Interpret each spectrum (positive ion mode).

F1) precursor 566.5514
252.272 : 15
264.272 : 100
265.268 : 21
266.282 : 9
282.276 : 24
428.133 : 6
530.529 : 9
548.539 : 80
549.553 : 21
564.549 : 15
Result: Composition C36H72NO3+; not identified further. This scan alone may not settle the call. Much of the strong signal is not assigned to this ion. Eluted at 11.8 min.

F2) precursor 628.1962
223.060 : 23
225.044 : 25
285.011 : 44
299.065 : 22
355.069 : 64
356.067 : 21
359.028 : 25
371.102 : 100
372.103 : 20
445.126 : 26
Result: Likely siloxane background ion. This scan alone may not settle the call. Eluted at 11.4 min.

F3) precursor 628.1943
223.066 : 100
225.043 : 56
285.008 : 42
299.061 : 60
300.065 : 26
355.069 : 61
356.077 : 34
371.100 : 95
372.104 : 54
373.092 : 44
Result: Likely siloxane background ion. This scan alone may not settle the call. Eluted at 11.4 min.

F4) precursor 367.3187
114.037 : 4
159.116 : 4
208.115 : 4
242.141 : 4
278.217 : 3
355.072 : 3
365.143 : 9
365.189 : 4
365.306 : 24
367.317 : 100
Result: Ion formula probably C21H44NaO3+. This scan alone may not settle the call. Eluted at 11.2 min.

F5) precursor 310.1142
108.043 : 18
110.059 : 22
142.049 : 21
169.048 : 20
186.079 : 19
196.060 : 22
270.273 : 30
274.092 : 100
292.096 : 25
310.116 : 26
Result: Ion formula probably C11H20NO9+. Eluted at 11.1 min.
Assigned peaks: 310.116 precursor | 274.092 C11H16NO7+ loss of 2 H2O | 196.060 C9H10NO4+ | 142.049 C6H8NO3+ | 110.059 C6H8NO+
Structure candidates for C11H19NO9 [M+H]+, most likely first: CC(=O)NC(C(O)C(O)CO)C1OC(O)(C(=O)O)CC1O (7%) | Aceneuramic acid, CC(=O)NC(C(O)CC(=O)C(=O)O)C(O)C(O)C(O)CO (6%) | N-acetylneuraminate, CC(=O)NC1C(O)CC(O)(C(=O)O)OC1C(O)C(O)CO (3%) | none of these (84%)

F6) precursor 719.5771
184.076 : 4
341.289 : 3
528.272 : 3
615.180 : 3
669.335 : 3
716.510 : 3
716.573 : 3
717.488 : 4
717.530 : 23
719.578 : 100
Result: No annotation. Eluted at 11.2 min.

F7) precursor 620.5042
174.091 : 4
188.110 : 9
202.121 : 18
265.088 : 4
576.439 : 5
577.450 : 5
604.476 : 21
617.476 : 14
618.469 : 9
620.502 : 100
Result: Tentative formulas, best first: C34H71NO6P+ 0.23. Eluted at 11.3 min.

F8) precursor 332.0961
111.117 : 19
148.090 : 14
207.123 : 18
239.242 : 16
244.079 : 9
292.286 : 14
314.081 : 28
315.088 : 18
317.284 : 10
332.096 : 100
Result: Ion formula probably C11H19NNaO9+. This scan alone may not settle the call. Eluted at 11.4 min.

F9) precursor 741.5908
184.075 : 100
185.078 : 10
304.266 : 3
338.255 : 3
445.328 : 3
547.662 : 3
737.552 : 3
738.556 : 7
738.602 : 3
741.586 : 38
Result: Ion formula probably C42H82N2O6P+. Eluted at 11.1 min.

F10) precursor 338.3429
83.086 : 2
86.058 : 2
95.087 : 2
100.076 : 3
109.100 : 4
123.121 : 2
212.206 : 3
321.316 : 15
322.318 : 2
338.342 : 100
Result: Likely the lipid FA 22:1 amide (C22H43NO, [M+H]+). Eluted at 11.5 min.
Assigned peaks: 338.342 precursor | 321.316 C22H41O+ loss of NH3 | 109.100 C8H13+ | 100.076 C5H10NO+ | 95.087 C7H11+ | 83.086 C6H11+

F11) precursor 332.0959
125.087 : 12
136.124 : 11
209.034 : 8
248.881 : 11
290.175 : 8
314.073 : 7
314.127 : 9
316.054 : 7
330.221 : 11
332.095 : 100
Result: Ion formula probably C11H19NNaO9+. This scan alone may not settle the call. Eluted at 11.4 min.

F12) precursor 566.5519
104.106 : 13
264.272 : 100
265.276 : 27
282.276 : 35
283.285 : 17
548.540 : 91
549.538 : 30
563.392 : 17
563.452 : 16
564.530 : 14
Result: Composition C36H72NO3+; not identified further. Much of the strong signal is not assigned to this ion. Eluted at 11.0 min.

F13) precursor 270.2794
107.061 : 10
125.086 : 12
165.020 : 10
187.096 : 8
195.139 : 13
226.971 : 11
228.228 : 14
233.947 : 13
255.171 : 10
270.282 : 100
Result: Ion formula probably C17H36NO+. This scan alone may not settle the call. Eluted at 11.0 min.

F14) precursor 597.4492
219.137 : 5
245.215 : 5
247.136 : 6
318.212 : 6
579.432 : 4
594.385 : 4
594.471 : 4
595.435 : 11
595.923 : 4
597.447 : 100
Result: Ion formula probably C38H61O5+. This scan alone may not settle the call. Eluted at 11.3 min.

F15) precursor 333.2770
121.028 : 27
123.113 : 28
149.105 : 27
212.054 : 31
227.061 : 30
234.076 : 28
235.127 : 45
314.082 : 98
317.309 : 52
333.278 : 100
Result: Ion formula probably C22H37O2+. This scan alone may not settle the call. Eluted at 11.3 min.

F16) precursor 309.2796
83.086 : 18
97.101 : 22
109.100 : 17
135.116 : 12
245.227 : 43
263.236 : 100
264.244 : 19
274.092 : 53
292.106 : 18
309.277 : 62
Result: A weak lead: FA 18:2 ethyl ester, C20H36O2, [M+H]+. Eluted at 11.7 min.
Assigned peaks: 309.277 precursor | 263.236 C18H31O+ loss of C2H6O | 245.227 C18H29+ loss of C2H8O2 | 135.116 C10H15+ | 97.101 C7H13+ | 83.086 C6H11+

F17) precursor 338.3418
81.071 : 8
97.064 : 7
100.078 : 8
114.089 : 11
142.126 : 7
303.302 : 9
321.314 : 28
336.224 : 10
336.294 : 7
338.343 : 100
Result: Ion formula probably C22H44NO+. Eluted at 11.5 min.

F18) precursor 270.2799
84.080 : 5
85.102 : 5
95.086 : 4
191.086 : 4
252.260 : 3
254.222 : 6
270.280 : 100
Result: Ion formula probably C17H36NO+. Eluted at 11.1 min.
Assigned peaks: 270.280 precursor | 95.086 C7H11+ | 85.102 C6H13+ | 84.080 C5H10N+

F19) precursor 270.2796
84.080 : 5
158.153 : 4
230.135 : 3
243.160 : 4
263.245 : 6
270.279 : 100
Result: Ion formula probably C17H36NO+. Eluted at 11.1 min.

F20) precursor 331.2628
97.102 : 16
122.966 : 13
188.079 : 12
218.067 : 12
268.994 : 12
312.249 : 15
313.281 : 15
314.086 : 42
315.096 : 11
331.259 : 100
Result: Composition C20H36NaO2+; not identified further. Another ion of the same compound would help confirm this. Much of the strong signal is not assigned to this ion. Eluted at 11.7 min.

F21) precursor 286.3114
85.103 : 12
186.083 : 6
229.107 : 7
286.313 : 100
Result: Ion formula probably C18H40NO+. This scan alone may not settle the call. Eluted at 11.3 min.

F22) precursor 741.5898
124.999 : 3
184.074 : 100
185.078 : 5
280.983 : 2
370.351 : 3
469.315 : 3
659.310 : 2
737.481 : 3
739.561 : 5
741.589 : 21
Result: Ion formula probably C42H82N2O6P+. Eluted at 11.0 min.
Assigned peaks: 741.589 precursor | 184.074 C5H15NO4P+

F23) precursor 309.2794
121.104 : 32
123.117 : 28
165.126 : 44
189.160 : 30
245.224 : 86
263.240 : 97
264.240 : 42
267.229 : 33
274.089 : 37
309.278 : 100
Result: A weak lead: FA 18:2 ethyl ester, C20H36O2, [M+H]+. Much of the strong signal is not assigned to this ion. Eluted at 11.7 min.

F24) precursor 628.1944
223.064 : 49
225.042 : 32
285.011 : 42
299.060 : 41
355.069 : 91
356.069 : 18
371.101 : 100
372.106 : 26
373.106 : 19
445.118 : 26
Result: Likely siloxane background ion. This scan alone may not settle the call. Eluted at 11.3 min.

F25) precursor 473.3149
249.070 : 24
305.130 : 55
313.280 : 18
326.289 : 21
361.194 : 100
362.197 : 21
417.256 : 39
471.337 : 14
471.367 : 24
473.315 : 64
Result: Likely formula C29H45O3P ([M+H]+, ion C29H46O3P+). This scan alone may not settle the call. Eluted at 11.6 min.
Assigned peaks: 473.315 precursor | 417.256 C25H38O3P+ loss of C4H8 | 361.194 C21H30O3P+ | 305.130 C17H22O3P+
Structure candidates for C29H45O3P [M+H]+, most likely first: CC(C)(C)c1ccc(OP(C)(=O)Oc2ccc(C(C)(C)C)cc2C(C)(C)C)c(C(C)(C)C)c1 (18%) | bis(2,4-ditert-butylphenyl) methyl phosphite, COP(Oc1ccc(C(C)(C)C)cc1C(C)(C)C)Oc1ccc(C(C)(C)C)cc1C(C)(C)C (10%) | Cc1cc(C(C)(C)C)c(OP(O)Oc2ccc(C(C)(C)C)cc2C(C)(C)C)c(C(C)(C)C)c1 (8%) | none of these (64%)

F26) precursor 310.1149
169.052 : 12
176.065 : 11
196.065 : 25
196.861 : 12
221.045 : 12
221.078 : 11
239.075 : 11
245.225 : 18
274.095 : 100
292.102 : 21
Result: Ion formula probably C11H20NO9+. Eluted at 11.1 min.
Assigned peaks: 292.102 C11H18NO8+ loss of H2O | 274.095 C11H16NO7+ loss of 2 H2O | 239.075 C8H15O8+ loss of C3H5NO | 221.045 C11H9O5+ loss of H11NO4
Structure candidates for C11H19NO9 [M+H]+, most likely first: Aceneuramic acid, CC(=O)NC(C(O)CC(=O)C(=O)O)C(O)C(O)C(O)CO (29%) | N-acetylneuraminate, CC(=O)NC1C(O)CC(O)(C(=O)O)OC1C(O)C(O)CO (4%) | CC(=O)NC(C(O)C(O)CO)C1OC(O)(C(=O)O)CC1O (3%) | none of these (64%)

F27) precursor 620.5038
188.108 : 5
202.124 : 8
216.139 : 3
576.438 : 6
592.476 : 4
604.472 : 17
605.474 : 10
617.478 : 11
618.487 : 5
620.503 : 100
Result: Tentative formulas, best first: C34H71NO6P+ 0.35. Losses from the precursor: C2H4 to 592.476. Eluted at 11.3 min.

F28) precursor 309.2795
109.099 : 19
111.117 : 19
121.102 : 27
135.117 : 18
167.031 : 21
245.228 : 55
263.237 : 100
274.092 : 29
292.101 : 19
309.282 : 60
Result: Likely the lipid FA 18:2 ethyl ester (C20H36O2, [M+H]+). Eluted at 11.6 min.
Assigned peaks: 309.282 precursor | 263.237 C18H31O+ loss of C2H6O | 245.228 C18H29+ loss of C2H8O2 | 135.117 C10H15+ | 121.102 C9H13+ | 111.117 C8H15+

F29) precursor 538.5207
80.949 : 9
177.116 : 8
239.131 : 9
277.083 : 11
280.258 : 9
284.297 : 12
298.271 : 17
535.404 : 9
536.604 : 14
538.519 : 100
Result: Ion formula probably C34H68NO3+. This scan alone may not settle the call. Eluted at 11.5 min.

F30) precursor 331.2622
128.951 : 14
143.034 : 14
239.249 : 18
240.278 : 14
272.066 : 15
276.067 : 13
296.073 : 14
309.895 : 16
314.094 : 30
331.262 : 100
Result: Composition C20H36NaO2+; not identified further. Another ion of the same compound would help confirm this. Eluted at 11.7 min.

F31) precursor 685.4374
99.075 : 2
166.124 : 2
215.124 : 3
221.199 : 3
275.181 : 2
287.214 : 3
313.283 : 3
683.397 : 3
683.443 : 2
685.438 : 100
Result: Composition C42H63NaO4P+; not identified further. Another ion of the same compound would help confirm this. Eluted at 11.2 min.

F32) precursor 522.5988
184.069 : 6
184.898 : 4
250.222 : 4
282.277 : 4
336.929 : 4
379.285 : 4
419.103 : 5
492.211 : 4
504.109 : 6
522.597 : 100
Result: Ion formula probably C36H76N+. Eluted at 11.6 min.

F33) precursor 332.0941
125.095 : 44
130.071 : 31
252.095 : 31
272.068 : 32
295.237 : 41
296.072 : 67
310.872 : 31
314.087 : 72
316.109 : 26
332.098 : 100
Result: Composition C11H19NNaO9+; not identified further. This scan alone may not settle the call. Eluted at 11.3 min.

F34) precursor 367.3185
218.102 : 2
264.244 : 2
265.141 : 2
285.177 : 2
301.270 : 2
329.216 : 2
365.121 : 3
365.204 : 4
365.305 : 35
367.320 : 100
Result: Ion formula probably C21H44NaO3+. Another ion of the same compound would help confirm this. Eluted at 11.2 min.

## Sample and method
Organism: Mus musculus
Acquired on: maXis
Extract: ethanol-water (9:1)
Method: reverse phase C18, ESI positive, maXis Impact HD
Material: feces
Data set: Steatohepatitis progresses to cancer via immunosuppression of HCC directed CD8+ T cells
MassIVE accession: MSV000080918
